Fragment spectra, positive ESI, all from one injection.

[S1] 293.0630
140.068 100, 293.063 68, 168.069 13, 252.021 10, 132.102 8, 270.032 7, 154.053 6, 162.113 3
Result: Best ion formula, uncertain: C9H18KO8+. This ion alone may not settle the call. Some main peaks are unassigned, so the spectrum may be mixed. Retention 0.6 min.

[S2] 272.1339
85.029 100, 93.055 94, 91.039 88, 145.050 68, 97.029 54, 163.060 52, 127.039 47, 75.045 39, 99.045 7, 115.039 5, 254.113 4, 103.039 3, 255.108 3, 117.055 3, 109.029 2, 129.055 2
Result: [M+NH4]+ of C9H18O8; a weak lead is 2-(alpha-galactosyl)glycerol, OCC(CO)OC1OC(CO)C(O)C(O)C1O or something close to it. Likely class: Glycerolipids. Retention 0.6 min.
Ranked candidates for C9H18O8 [M+NH4]+: 0.60 2-(alpha-galactosyl)glycerol, OCC(CO)OC1OC(CO)C(O)C(O)C1O | 0.19 OCC(O)COC1OC(CO)C(O)C(O)C1O | 0.21 other
Peak formulas, by exact mass: 75.045 C3H7O2+ | 85.029 C4H5O2+ | 91.039 C3H7O3+ | 93.055 C3H9O3+ | 97.029 C5H5O2+ | 99.045 C5H7O2+ | 115.039 C5H7O3+ | 127.039 C6H7O3+ | 145.050 C6H9O4+ | 163.060 C6H11O5+

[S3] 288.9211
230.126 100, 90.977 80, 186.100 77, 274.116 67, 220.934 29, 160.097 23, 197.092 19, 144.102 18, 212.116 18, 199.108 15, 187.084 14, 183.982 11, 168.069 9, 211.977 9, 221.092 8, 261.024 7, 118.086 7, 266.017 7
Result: Likely inorganic or metal-containing ion. A better scan would help confirm this. Retention 0.6 min.

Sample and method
Sample origin: Stachytarpheta cayennensis
Mass spectrometer: Q Exactive
Latitude and longitude as deposited: 21.64 N, 158.07 W
Material: plant
Method: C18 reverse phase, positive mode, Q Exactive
Extract: methanol-water (4:1)
Dataset: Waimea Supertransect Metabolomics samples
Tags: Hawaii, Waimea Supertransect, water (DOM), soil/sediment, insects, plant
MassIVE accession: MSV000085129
